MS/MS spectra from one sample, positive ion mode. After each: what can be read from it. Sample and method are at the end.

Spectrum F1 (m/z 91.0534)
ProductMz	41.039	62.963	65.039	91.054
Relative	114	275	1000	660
Tentative composition C7H7+.
Peak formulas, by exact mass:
  91.054 precursor
  65.039 C5H5+
  41.039 C3H5+

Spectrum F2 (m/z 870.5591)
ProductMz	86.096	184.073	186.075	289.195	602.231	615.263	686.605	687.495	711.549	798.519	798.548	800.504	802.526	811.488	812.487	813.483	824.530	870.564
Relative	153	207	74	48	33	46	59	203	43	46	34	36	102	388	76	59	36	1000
Probably PC 40:7;O, C48H82NO9P, as [M+Na]+.
Peak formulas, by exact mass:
  870.564 precursor
  812.487 C44H72NNaO9P+
  811.488 C45H73NaO9P+
  289.195 C22H25+
  186.075 C8H12NO4+
  86.096 C5H12N+

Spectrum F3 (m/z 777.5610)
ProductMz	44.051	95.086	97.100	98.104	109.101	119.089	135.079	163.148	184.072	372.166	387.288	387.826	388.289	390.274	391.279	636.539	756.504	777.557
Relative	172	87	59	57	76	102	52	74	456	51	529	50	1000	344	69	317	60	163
Mass differences fit C2H8NO4P to 636.539. Fragments with one fitting formula: 163.148 C12H19+, 109.101 C8H13+, 97.100 C7H13+, 95.086 C7H11+, 44.051 C2H6N+.

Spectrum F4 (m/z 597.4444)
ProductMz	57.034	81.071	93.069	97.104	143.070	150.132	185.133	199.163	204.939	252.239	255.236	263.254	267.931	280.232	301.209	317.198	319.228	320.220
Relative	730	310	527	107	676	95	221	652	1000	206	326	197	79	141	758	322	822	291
Fragments with one fitting formula: 81.071 C6H9+, 57.034 C3H5O+.

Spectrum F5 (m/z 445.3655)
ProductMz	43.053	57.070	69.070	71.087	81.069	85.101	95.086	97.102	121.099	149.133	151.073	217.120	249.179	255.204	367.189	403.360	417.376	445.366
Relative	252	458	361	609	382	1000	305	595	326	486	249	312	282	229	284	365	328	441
Fragments with one fitting formula: 149.133 C11H17+, 97.102 C7H13+, 95.086 C7H11+, 85.101 C6H13+, 71.087 C5H11+, 69.070 C5H9+, 57.070 C4H9+, 43.053 C3H7+. Formula candidates: C24H49N2O5+ (64% of fragment height).

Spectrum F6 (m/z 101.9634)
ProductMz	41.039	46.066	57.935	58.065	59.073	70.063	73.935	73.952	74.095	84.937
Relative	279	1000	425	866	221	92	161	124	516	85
Not annotated.

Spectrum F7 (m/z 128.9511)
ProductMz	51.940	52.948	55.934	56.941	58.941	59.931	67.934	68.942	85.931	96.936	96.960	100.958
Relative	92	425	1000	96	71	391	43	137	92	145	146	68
Reads as inorganic or metal-containing ion.

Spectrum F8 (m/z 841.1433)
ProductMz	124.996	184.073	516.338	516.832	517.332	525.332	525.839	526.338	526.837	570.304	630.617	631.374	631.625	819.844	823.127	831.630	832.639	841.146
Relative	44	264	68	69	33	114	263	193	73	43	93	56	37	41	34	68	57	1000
Mass differences fit H2O to 823.127.

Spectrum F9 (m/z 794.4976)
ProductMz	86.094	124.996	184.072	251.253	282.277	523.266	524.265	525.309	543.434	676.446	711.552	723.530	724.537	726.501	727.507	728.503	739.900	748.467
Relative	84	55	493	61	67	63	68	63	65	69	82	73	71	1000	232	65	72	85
Tentatively the lipid PS 37:6 (C43H72NO10P, [M+H]+).
Peak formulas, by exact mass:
  524.265 C23H43NO10P+
  523.266 C24H44O10P+
  184.072 C5H15NO4P+

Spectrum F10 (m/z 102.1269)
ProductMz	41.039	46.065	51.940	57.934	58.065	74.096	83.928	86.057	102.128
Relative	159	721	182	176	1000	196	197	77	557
[M+H]+ of C6H15N, probably Triethylamine, CCN(CC)CC. Likely class: Organonitrogen compounds.
Ranked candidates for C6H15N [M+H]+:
  Triethylamine, CCN(CC)CC 77%
  other 23%
Peak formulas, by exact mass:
  102.128 precursor
  74.096 C4H12N+
  58.065 C3H8N+
  46.065 C2H8N+
  41.039 C3H5+

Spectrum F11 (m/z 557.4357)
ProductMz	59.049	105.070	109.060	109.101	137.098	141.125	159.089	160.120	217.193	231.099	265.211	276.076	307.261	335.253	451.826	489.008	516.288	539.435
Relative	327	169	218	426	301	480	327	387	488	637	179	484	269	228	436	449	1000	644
Fragments with one fitting formula: 109.101 C8H13+, 105.070 C8H9+, 59.049 C3H7O+.

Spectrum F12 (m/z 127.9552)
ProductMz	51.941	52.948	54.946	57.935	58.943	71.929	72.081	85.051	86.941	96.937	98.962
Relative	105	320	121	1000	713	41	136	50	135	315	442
Reads as inorganic or metal-containing ion.

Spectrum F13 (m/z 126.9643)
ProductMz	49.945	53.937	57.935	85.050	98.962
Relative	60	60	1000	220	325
Reads as inorganic or metal-containing ion.

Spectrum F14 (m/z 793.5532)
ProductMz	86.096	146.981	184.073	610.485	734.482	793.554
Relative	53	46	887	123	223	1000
Mass differences fit C3H9N to 734.482. Fragments with one fitting formula: 86.096 C5H12N+.

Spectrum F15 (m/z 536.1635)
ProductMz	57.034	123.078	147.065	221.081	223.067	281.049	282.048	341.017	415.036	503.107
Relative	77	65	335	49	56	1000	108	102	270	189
Reads as siloxane background ion.

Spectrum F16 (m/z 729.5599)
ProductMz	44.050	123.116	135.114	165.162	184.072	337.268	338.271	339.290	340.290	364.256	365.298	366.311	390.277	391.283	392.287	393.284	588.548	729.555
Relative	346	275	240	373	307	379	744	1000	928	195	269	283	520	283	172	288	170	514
Fragments with one fitting formula: 44.050 C2H6N+.

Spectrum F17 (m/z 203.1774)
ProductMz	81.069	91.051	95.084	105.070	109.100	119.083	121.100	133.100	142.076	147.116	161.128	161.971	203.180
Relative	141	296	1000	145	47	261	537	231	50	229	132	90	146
Tentative composition C13H24Na+.
Peak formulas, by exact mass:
  81.069 C6H9+

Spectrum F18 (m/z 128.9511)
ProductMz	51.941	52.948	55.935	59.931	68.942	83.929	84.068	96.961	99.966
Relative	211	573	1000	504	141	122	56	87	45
Reads as inorganic or metal-containing ion.

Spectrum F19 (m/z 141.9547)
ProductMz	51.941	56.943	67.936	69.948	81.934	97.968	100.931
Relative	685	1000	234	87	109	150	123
Reads as inorganic or metal-containing ion.

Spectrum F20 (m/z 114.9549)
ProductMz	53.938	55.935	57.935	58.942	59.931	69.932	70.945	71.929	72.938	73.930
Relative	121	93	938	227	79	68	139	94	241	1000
Reads as inorganic or metal-containing ion.

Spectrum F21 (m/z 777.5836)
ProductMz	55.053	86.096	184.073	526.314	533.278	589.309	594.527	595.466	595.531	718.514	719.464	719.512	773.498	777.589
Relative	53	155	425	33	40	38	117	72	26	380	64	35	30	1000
Tentative composition C43H83N2NaO6P+.
Peak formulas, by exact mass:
  777.589 precursor
  719.512 C39H73N2NaO6P+
  718.514 C40H74NNaO6P+
  86.096 C5H12N+

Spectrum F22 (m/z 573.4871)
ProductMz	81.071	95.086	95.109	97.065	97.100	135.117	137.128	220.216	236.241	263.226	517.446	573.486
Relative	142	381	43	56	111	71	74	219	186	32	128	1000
Tentative composition C37H65O4+. This scan alone may not settle the call.
Peak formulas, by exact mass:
  573.486 precursor
  135.117 C10H15+
  97.100 C7H13+
  97.065 C6H9O+
  95.086 C7H11+
  81.071 C6H9+

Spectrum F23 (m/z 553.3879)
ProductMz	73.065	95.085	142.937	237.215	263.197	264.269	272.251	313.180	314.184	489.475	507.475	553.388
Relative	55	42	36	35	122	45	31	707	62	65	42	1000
Tentative composition C30H58NaO5S+.
Ranked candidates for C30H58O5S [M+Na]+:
  Didodecyl 3,3'-sulphinylbispropionate, CCCCCCCCCCCCOC(=O)CC[S+]([O-])CCC(=O)OCCCCCCCCCCCC 37%
  other 63%
Peak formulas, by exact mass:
  553.388 precursor
  313.180 C15H30NaO3S+
  263.197 C15H28NaO2+
  95.085 C7H11+
  73.065 C4H9O+

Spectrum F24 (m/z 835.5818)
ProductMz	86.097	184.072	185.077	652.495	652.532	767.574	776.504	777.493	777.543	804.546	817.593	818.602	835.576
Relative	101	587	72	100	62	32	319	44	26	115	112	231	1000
Mass differences fit C3H9N to 776.504. Fragments with one fitting formula: 86.097 C5H12N+.

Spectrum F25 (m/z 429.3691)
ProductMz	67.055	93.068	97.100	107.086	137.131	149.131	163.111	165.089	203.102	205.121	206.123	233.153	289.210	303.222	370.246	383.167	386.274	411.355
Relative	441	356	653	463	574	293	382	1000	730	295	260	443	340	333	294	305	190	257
Fragments with one fitting formula: 107.086 C8H11+, 97.100 C7H13+, 67.055 C5H7+.

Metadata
Organism or sample type: Homo sapiens
Acquired on: 6545 Q-TOF LC/MS
Study: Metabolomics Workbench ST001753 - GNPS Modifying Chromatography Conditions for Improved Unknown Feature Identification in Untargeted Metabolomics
Tags: GNPS
